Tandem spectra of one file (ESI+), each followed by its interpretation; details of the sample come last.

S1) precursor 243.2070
(112.0758 27) (C6H10NO+)
(116.1071 26) (C6H14NO+)
(123.1169 23) (C9H15+)
(124.1123 17) (C8H14N+)
(129.1020 7) (C6H13N2O+)
(138.1279 8) (C9H16N+)
(156.0741 8)
(161.0961 13)
(168.1384 13) (C10H18NO+ (C3H9NO lost))
(169.1337 44) (C9H17N2O+ (C4H10O lost))
(179.1068 10)
(189.0913 11)
(225.0916 7)
(243.2070 100) (C13H27N2O2+ (precursor))
Which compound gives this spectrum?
Best ion formula, uncertain: C13H27N2O2+. The call may need more than this one scan. Retention 2.4 min.

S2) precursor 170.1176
(85.0651 14) (C5H9O+ (C4H7NO lost))
(87.9446 8)
(95.0493 37) (C6H7O+ (C3H9NO lost))
(105.9551 8)
(110.0682 14)
(112.0759 13) (C6H10NO+ (C3H6O lost))
(113.0599 98) (C6H9O2+ (C3H7N lost))
(114.0550 8) (C5H8NO2+ (C4H8 lost))
(123.9657 11)
(128.9714 22)
(129.1100 7)
(139.0757 12) (C8H11O2+ (CH5N lost))
(146.9817 52)
(170.1179 100) (C9H16NO2+ (precursor))
What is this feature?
C9H16NO2+; most likely C9H15NO2 as [M+H]+. No structure assigned. Retention 2.4 min.

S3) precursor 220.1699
(79.0545 1)
(83.0857 2)
(95.0493 1)
(107.0492 76) (C7H7O+)
(112.1121 2)
(114.1278 65) (C7H16N+)
(138.0917 1)
(220.1699 100) (C14H22NO+ (precursor))
Annotation?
Tentatively 2-[[cyclohexyl(methyl)amino]methyl]phenol, CN(Cc1ccccc1O)C1CCCCC1 (C14H21NO, [M+H]+). Retention 2.4 min.
Chance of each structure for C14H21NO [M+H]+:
  2-[[cyclohexyl(methyl)amino]methyl]phenol, CN(Cc1ccccc1O)C1CCCCC1: 0.60
  none of these: 0.40

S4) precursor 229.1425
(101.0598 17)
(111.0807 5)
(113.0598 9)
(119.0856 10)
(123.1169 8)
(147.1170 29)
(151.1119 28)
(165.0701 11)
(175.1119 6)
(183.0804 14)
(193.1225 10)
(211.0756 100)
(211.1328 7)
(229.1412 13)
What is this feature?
The ion is C12H21O4+. This scan alone may not settle the call. Much of the strong signal is not assigned to this ion. Retention 2.4 min.

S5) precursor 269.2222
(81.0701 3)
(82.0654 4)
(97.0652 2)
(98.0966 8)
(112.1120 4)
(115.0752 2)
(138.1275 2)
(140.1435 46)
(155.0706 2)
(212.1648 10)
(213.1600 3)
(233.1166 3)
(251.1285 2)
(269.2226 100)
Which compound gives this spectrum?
Candidate ion formulas, none certain: C15H29N2O2+ (81% of fragment height). Low-mass fragments fit 140.1435 C9H18N+, 138.1275 C9H16N+, 112.1120 C7H14N+, 98.0966 C6H12N+, 97.0652 C6H9O+, 82.0654 C5H8N+, 81.0701 C6H9+. Retention 2.3 min.

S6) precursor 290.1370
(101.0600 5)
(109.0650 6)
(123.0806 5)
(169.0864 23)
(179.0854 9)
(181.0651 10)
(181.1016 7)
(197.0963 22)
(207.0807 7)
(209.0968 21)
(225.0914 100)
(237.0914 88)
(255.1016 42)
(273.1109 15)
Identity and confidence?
Reads as calcium adduct ion (CaC10H27O5Na+). Retention 2.4 min.

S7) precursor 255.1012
(76.0218 31)
(123.0807 38)
(149.0296 51)
(165.0697 38) (C13H9+ (C3H6O3 lost))
(166.0782 53) (C13H10+•)
(178.0560 100)
(179.0853 33) (C14H11+ (C2H4O3 lost))
(179.1066 34)
(181.0651 27) (C13H9O+ (C3H6O2 lost))
(181.1011 50) (C14H13+ (C2H2O3 lost))
(197.0967 39) (C14H13O+ (C2H2O2 lost))
(209.0971 64) (C15H13O+ (CH2O2 lost))
(225.0908 37) (C15H13O2+ (CH2O lost))
(237.0916 62) (C16H13O2+ (H2O lost))
Which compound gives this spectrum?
The ion is C16H15O3+. May be an in-source fragment. Retention 2.4 min.

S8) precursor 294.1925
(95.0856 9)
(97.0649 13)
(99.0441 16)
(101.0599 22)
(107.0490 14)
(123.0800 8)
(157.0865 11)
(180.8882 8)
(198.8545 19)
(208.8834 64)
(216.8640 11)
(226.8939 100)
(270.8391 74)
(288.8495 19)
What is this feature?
Low-mass fragments fit 101.0599 C5H9O2+, 95.0856 C7H11+. Retention 2.4 min.

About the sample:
Source: Marinobacter
Mass spectrometer: Q Exactive
Preparation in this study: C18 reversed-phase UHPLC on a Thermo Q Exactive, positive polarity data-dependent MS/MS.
Sample: treatment: iron 3 mM
Project: Bacterial inhibitory zone exp 20190118
